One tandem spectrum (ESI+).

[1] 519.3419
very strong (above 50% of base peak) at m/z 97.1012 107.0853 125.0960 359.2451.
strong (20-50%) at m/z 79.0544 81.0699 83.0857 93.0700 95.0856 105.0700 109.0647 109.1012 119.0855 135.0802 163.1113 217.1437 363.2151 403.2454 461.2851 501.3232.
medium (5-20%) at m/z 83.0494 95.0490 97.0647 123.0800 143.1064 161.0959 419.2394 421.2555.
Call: By mass alone: 125.0960 C8H13O+, 107.0853 C8H11+, 97.1012 C7H13+. Tentative formulas, best first: C29H47N2O6+, score 0.17. It comes off at 4.9 min.

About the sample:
Study organism: Homo sapiens
MS platform: Q Exactive
This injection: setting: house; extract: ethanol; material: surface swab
Project: Homechem LCMS data
Keywords: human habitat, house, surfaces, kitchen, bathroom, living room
